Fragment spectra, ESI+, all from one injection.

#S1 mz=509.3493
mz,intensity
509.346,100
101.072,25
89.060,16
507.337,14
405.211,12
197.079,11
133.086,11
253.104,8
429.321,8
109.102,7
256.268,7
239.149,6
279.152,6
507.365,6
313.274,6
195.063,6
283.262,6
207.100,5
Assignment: By mass alone: 133.086 C6H13O3+, 109.102 C8H13+, 101.072 C4H9N2O+, 89.060 C4H9O2+. No confident formula. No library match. It comes off at 2961 s.

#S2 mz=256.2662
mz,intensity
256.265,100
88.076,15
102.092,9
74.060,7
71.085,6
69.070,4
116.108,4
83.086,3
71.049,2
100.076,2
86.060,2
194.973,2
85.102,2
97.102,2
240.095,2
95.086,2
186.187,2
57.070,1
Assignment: By mass alone: 116.108 C6H14NO+, 97.102 C7H13+. No confident formula. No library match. It comes off at 2956 s.

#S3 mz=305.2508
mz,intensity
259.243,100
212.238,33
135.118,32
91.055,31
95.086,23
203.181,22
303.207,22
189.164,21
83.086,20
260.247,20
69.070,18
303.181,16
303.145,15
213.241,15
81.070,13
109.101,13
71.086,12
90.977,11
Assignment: By mass alone: 95.086 C7H11+, 91.055 C7H7+, 83.086 C6H11+, 81.070 C6H9+, 71.086 C5H11+, 69.070 C5H9+. No confident formula. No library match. It comes off at 2969 s.

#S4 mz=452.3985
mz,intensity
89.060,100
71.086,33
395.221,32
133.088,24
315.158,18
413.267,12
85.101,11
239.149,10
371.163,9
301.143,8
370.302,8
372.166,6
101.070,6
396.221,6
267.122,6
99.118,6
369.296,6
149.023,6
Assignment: By mass alone: 101.070 C4H9N2O+, 99.118 C7H15+, 89.060 C4H9O2+, 85.101 C6H13+, 71.086 C5H11+. No confident formula. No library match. It comes off at 2972 s.

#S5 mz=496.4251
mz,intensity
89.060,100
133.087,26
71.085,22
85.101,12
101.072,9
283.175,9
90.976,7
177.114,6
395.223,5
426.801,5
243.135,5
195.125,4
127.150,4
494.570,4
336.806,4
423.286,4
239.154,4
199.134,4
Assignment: By mass alone: 133.087 C6H13O3+, 101.072 C4H9N2O+, 89.060 C4H9O2+, 85.101 C6H13+, 71.085 C5H11+. No confident formula. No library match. It comes off at 2966 s.

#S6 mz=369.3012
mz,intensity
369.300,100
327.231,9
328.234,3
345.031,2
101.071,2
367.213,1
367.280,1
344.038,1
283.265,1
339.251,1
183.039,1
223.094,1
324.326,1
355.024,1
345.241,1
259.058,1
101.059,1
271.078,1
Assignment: By mass alone: 101.071 C4H9N2O+. No confident formula. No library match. It comes off at 2972 s.

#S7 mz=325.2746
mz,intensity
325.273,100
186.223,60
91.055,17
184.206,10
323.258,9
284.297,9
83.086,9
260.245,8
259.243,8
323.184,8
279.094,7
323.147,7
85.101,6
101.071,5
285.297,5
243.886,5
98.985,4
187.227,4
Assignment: By mass alone: 101.071 C4H9N2O+, 91.055 C7H7+, 85.101 C6H13+, 83.086 C6H11+. No confident formula. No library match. It comes off at 2969 s.

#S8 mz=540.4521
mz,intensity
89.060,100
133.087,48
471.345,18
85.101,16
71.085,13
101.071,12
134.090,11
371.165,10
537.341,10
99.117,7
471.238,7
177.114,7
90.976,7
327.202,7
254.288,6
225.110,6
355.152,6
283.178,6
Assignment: By mass alone: 133.087 C6H13O3+, 101.071 C4H9N2O+, 99.117 C7H15+, 89.060 C4H9O2+, 85.101 C6H13+, 71.085 C5H11+. No confident formula. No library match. It comes off at 2957 s.

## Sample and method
MS platform: maXis
Study design: Paired omics dataset of Pseudomonas, Streptomyces and Nocardia strains grown in different media, with medium controls and blanks. Metabolites were profiled by LC-MS for molecular networking.
Run type: blank
Dataset: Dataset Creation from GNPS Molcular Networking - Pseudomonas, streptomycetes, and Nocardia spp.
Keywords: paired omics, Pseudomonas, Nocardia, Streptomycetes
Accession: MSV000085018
